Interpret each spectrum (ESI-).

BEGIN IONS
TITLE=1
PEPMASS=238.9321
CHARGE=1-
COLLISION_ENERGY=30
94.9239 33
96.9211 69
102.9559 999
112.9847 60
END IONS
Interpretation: Likely inorganic or metal-containing ion. A better scan would help confirm this. (p = 0.78). tR 0.8 min.

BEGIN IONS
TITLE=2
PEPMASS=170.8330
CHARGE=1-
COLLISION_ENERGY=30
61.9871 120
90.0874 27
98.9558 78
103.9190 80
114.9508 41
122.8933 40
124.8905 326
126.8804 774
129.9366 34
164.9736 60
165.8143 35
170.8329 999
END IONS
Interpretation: Likely inorganic or metal-containing ion. (p = 0.80). tR 0.6 min.

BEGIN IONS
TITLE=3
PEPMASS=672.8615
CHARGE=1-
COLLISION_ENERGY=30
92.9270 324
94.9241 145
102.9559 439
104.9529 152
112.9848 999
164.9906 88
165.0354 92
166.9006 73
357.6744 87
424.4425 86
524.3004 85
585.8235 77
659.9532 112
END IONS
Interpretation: Likely inorganic or metal-containing ion. (p = 0.65). tR 0.8 min.

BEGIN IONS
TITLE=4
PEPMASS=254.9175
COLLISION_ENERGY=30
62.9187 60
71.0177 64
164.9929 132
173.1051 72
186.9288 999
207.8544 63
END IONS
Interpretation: Likely inorganic or metal-containing ion. (p = 0.65). tR 0.7 min.

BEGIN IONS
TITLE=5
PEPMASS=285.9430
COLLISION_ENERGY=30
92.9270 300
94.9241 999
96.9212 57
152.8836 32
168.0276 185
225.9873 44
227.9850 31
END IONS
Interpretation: Likely inorganic or metal-containing ion. (p = 0.65). tR 0.8 min.

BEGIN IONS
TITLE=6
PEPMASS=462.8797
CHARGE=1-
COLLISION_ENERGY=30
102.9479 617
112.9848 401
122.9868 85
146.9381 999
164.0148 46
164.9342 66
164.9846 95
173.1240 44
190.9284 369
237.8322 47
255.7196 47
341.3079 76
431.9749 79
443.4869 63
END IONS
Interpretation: Likely inorganic or metal-containing ion. (p = 0.80). tR 0.7 min.

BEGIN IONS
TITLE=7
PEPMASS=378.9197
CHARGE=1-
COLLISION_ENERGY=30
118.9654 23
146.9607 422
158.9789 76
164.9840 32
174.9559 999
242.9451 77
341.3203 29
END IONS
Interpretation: Likely inorganic or metal-containing ion. A better scan would help confirm this. (p = 0.78). tR 0.8 min.

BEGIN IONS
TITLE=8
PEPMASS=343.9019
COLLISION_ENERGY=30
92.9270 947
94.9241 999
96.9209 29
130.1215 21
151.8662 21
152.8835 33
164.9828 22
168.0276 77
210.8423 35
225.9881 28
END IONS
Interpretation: Likely inorganic or metal-containing ion. (p = 0.80). tR 0.8 min.

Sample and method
Sample origin: Homo sapiens
Acquired on: Thermo Q Exactive Orbitrap
Material: cultured cells
Time: 24 h
Method: negative mode, reversed phase
Strain: T24 bladder cancer cell line
This injection: chromatography: Reversed phase; Acquity UPLC HSS T3 (150 x 2.1mm,1.8um); sample source: T24 cells
Data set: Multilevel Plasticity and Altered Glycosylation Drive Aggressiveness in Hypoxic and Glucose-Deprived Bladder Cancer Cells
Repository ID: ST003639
